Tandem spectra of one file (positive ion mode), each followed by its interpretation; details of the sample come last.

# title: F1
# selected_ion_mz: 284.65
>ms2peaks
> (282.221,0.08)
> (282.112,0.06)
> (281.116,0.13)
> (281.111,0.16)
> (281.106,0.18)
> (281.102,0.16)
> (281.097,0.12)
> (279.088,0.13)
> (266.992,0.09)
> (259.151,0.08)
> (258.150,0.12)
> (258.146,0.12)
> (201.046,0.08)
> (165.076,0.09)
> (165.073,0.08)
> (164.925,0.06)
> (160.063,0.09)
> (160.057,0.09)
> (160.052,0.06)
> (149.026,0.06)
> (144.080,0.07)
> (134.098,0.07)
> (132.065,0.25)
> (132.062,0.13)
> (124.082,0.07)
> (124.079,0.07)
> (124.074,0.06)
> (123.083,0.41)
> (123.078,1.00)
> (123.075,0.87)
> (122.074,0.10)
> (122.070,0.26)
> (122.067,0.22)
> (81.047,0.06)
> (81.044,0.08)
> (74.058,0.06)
Unknown. It comes off at 2.7 min.

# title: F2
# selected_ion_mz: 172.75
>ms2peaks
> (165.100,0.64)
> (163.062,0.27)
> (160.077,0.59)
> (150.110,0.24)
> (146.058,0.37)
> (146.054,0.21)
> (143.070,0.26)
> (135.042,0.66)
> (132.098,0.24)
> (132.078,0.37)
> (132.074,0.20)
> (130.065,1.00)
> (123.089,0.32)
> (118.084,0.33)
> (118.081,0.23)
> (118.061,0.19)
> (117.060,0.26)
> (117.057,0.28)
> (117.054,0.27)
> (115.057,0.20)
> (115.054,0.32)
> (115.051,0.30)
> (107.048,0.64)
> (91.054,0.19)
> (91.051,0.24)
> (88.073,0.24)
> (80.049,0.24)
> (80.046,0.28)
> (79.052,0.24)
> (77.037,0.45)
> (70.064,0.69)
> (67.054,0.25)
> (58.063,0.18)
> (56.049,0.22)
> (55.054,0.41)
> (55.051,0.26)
Not annotated. It comes off at 2.8 min.

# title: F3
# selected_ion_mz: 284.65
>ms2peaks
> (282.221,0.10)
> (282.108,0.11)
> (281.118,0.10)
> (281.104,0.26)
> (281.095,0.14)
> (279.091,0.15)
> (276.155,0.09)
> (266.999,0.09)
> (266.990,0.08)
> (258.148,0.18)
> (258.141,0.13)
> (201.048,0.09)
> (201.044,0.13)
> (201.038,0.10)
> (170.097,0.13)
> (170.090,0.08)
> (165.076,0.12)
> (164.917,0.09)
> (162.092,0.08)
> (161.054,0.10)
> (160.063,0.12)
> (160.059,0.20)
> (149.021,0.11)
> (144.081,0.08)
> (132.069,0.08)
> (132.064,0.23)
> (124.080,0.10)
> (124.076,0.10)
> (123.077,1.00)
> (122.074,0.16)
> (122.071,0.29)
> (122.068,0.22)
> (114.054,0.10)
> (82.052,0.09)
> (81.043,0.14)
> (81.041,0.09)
No annotation. It comes off at 2.8 min.

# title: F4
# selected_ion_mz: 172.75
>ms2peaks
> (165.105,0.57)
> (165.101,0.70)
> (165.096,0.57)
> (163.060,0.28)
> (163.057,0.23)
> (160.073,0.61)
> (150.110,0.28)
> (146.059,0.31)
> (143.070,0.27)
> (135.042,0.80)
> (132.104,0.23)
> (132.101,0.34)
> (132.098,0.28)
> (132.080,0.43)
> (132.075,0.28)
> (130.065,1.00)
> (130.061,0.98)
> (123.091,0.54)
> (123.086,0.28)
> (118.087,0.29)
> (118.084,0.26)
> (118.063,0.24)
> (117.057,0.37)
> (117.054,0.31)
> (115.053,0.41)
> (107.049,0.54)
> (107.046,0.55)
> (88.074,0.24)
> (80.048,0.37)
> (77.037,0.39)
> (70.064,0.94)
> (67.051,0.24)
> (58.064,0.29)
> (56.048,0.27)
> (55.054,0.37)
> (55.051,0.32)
No annotation. It comes off at 2.8 min.

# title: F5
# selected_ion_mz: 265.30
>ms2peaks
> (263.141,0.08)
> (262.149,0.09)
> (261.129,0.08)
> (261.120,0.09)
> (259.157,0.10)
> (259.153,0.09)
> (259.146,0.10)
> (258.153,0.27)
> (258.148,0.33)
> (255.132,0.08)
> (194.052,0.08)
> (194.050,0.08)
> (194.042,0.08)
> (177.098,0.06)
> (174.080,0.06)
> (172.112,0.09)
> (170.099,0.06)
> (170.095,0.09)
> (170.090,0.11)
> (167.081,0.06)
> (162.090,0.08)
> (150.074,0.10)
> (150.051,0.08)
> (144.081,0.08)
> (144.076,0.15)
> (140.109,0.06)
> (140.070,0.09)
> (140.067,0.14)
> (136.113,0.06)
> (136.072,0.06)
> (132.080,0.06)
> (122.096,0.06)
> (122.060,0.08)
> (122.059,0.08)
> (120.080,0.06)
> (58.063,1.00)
Unknown. It comes off at 2.8 min.

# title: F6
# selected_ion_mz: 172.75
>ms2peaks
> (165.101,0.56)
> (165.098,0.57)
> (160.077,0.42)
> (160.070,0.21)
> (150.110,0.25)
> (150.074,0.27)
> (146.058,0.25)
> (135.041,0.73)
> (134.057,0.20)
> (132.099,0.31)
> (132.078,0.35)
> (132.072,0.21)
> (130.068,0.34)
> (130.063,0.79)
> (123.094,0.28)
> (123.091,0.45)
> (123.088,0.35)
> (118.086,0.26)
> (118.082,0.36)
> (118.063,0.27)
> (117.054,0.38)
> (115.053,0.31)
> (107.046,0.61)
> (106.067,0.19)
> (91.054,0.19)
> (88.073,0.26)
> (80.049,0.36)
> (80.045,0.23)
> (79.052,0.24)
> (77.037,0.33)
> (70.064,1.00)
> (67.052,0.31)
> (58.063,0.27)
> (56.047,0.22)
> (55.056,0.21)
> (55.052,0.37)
Unknown. It comes off at 2.8 min.

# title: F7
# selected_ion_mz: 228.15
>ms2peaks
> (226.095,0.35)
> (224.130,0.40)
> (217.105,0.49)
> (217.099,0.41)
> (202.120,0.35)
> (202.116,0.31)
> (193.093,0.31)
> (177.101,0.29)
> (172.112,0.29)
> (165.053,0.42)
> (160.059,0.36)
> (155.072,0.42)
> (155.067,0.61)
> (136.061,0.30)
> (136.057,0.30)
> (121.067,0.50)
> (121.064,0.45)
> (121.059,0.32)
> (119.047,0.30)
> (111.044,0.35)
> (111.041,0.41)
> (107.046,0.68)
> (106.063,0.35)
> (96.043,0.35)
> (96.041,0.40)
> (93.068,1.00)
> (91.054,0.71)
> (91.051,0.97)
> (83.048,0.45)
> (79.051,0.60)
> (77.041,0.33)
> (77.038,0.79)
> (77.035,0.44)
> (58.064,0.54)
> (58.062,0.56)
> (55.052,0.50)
Small ions: 91.054 C7H7+, 77.038 C6H5+. Often a marker: 91.054 (benzyl or tropylium); isomers are possible. It comes off at 2.8 min.

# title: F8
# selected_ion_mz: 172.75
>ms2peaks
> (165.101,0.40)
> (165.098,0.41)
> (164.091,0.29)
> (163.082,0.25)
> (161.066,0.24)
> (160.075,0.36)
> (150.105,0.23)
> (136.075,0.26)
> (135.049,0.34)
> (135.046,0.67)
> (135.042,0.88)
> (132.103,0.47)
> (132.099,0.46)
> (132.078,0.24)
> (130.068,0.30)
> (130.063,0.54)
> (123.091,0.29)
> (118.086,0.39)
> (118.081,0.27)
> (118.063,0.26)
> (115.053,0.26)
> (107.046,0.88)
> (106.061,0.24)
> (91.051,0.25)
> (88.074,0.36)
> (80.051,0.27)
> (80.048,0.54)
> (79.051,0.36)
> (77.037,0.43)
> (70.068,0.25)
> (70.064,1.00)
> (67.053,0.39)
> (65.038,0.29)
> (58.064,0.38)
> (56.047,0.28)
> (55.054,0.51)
No annotation. It comes off at 2.8 min.

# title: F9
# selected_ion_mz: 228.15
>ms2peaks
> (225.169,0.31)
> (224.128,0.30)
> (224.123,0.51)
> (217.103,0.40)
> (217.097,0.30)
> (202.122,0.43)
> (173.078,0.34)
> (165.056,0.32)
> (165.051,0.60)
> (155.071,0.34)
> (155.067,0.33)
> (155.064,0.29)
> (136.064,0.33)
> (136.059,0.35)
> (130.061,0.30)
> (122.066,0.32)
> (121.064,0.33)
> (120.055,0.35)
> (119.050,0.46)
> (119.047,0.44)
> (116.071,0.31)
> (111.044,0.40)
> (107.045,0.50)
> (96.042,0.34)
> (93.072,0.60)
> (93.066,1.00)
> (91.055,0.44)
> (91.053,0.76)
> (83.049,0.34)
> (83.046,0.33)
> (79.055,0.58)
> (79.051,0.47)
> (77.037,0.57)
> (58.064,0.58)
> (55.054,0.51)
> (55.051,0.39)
Small ions: 120.055 C6H6N3+. It comes off at 2.8 min.

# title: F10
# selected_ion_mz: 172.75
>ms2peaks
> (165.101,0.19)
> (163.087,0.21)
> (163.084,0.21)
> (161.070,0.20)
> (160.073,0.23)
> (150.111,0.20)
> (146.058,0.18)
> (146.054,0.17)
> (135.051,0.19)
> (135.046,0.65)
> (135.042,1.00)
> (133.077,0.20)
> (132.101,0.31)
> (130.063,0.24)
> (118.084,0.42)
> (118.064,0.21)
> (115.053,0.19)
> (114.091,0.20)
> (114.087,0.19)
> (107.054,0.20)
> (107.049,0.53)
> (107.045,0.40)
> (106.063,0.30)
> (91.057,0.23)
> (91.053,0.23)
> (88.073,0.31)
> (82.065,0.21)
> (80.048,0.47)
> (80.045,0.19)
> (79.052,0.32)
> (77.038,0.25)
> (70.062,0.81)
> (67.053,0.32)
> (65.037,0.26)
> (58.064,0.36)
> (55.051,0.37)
No confident match or formula. It comes off at 2.8 min.

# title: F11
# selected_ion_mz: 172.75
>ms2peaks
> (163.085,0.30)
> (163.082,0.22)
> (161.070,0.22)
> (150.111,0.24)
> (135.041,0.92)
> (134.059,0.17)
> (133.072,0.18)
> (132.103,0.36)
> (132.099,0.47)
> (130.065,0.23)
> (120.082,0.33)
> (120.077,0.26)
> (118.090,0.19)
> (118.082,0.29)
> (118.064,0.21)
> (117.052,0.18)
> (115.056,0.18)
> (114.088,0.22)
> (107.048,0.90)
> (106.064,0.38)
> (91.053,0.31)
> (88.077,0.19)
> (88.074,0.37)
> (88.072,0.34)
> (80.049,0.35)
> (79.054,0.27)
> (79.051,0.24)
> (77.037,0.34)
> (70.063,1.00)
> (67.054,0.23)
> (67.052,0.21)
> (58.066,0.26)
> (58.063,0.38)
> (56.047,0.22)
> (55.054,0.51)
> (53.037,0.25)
Not annotated. It comes off at 2.8 min.

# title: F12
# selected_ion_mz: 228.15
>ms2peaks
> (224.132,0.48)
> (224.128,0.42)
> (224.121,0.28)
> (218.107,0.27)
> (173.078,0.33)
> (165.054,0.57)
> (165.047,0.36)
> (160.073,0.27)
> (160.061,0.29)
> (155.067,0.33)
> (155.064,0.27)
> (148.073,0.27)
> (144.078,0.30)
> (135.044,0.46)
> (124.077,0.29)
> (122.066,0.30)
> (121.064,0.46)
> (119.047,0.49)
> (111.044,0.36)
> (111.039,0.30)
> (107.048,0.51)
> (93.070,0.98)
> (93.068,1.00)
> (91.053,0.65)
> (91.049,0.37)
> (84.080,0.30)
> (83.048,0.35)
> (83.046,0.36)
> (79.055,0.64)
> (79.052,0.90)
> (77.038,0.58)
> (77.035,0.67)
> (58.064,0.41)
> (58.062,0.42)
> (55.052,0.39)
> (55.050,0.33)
Small ions: 93.070 C7H9+, 77.038 C6H5+. It comes off at 2.8 min.

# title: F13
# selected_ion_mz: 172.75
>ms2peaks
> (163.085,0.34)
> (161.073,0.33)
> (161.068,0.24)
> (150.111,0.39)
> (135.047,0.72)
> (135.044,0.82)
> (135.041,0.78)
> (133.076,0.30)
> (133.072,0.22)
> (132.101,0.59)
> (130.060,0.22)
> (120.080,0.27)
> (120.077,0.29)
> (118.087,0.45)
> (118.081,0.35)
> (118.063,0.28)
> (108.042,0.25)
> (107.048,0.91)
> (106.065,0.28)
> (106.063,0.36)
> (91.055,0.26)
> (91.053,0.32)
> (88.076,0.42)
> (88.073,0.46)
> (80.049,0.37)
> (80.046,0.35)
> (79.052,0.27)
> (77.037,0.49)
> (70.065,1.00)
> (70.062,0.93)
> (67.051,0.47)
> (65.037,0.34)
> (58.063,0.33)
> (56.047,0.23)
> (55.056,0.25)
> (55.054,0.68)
Unknown. It comes off at 2.8 min.

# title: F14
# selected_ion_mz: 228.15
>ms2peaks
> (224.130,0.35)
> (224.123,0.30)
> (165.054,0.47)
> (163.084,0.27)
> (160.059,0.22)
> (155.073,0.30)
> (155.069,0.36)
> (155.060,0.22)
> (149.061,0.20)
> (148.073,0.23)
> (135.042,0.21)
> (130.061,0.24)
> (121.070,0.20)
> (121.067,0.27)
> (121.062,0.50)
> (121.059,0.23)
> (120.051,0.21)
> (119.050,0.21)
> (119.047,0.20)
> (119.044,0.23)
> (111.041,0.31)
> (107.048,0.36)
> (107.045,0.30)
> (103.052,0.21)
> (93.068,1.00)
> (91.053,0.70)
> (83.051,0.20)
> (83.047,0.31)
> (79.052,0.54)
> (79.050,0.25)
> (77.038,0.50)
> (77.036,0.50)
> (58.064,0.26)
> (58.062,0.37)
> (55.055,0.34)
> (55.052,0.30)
Small ions: 77.038 C6H5+, 55.055 C4H7+. It comes off at 2.8 min.

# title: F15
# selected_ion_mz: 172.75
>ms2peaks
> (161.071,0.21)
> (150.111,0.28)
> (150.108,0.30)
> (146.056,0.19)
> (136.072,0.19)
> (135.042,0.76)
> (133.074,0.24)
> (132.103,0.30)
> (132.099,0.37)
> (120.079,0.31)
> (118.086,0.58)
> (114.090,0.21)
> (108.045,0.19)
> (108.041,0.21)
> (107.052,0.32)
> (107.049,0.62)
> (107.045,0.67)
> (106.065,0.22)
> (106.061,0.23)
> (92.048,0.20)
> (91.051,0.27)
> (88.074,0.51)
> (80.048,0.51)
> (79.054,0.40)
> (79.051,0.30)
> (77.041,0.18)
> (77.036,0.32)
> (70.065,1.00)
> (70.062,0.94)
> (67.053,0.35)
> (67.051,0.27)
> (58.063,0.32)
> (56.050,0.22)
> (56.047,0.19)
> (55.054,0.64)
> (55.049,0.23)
No confident match or formula. It comes off at 2.8 min.

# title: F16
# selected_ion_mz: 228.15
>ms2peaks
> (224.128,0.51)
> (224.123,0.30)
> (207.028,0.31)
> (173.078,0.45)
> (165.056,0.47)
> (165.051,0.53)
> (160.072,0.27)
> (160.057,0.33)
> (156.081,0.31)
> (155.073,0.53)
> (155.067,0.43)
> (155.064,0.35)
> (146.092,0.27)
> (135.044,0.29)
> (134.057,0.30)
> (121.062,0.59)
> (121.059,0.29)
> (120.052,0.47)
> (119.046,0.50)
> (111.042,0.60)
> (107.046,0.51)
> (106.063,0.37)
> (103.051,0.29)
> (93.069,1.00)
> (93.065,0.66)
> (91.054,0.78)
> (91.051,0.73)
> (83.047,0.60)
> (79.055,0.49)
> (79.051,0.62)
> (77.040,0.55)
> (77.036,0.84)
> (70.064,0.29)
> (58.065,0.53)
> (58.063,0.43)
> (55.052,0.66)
Small ions: 156.081 C11H10N+, 91.054 C7H7+, 58.065 C3H8N+. Often a marker: 91.054 (benzyl or tropylium); isomers are possible. It comes off at 2.8 min.

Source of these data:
Species named by the depositors: Water
Preparation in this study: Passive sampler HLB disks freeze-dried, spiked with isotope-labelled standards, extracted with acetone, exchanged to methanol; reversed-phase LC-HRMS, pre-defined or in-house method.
Material: river water passive sampler extract
Method: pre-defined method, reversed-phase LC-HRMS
